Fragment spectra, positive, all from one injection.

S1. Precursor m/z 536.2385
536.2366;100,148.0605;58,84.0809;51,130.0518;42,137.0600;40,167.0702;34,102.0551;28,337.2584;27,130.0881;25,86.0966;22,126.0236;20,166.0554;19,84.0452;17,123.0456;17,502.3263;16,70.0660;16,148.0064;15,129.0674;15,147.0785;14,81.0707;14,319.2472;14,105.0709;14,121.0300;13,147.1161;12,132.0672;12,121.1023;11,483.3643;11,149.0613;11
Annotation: By mass alone: 121.1023 C9H13+, 105.0709 C8H9+, 102.0551 C4H8NO2+, 86.0966 C5H12N+, 84.0809 C5H10N+, 84.0452 C4H6NO+, 81.0707 C6H9+, 70.0660 C4H8N+. Often a marker: 86.0966 (leucine or isoleucine immonium), 84.0809 (lysine or pipecolate immonium), 84.0452 (glutamate or glutamine fragment); isomers are possible. Ranked ion formulas (unconfirmed): C25H40NNaO8P+ (score 0.27, explains 91%). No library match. Observed at 3.5 min.

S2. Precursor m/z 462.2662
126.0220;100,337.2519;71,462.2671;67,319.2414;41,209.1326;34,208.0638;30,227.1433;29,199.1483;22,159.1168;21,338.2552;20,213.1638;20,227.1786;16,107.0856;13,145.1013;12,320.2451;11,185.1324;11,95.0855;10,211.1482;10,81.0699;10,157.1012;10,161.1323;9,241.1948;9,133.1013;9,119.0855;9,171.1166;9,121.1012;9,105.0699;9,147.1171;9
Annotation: Tentative composition C26H40NO4S+. Observed at 3.5 min.
Peak assignments: 81.0699 C6H9+; 95.0855 C7H11+; 105.0699 C8H9+; 107.0856 C8H11+; 119.0855 C9H11+; 121.1012 C9H13+; 126.0220 C2H8NO3S+; 133.1013 C10H13+; 145.1013 C11H13+; 147.1171 C11H15+; 157.1012 C12H13+; 159.1168 C12H15+; 161.1323 C12H17+; 171.1166 C13H15+; 185.1324 C14H17+; 199.1483 C15H19+; 208.0638 C7H14NO4S+; 209.1326 C16H17+; 211.1482 C16H19+; 213.1638 C16H21+; 227.1433 C16H19O+; 227.1786 C17H23+; 241.1948 C18H25+; 319.2414 C24H31+; 337.2519 C24H33O+; 462.2671 C26H40NO4S+ (precursor)

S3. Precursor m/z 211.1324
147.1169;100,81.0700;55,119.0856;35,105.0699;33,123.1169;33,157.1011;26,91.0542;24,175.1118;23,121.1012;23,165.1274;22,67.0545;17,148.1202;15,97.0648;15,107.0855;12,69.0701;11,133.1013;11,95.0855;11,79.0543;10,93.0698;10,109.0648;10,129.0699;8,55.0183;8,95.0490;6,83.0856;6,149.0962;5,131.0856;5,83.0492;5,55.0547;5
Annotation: Tentatively the lipid FA 12:2;O2 (C12H20O4, [M+H-H2O]+). Observed at 3.5 min.
Peak assignments: 55.0183 C3H3O+; 55.0547 C4H7+; 67.0545 C5H7+; 69.0701 C5H9+; 79.0543 C6H7+; 81.0700 C6H9+; 83.0492 C5H7O+; 83.0856 C6H11+; 91.0542 C7H7+; 93.0698 C7H9+; 95.0490 C6H7O+; 95.0855 C7H11+; 97.0648 C6H9O+; 105.0699 C8H9+; 107.0855 C8H11+; 109.0648 C7H9O+; 119.0856 C9H11+; 121.1012 C9H13+; 123.1169 C9H15+; 129.0699 C10H9+; 131.0856 C10H11+; 133.1013 C10H13+; 147.1169 C11H15+; 149.0962 C10H13O+; 157.1011 C12H13+; 165.1274 C11H17O+; 175.1118 C12H15O+

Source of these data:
Organism or sample type: Mus musculus
Instrument: Q-Exactive
Preparation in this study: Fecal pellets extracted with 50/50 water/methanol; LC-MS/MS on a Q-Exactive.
Sample metadata: dose: 8 weeks; time: collection 15; extract: 50/50 water/methanol; material: feces; setting: On counter; genotype: LDLR knockout; latitude and longitude as deposited: 32.84 N, 117.26 W; treatment: room air control; medium: high-fat diet; cage: 3
Project: Mouse Fecal Metabolites
Repository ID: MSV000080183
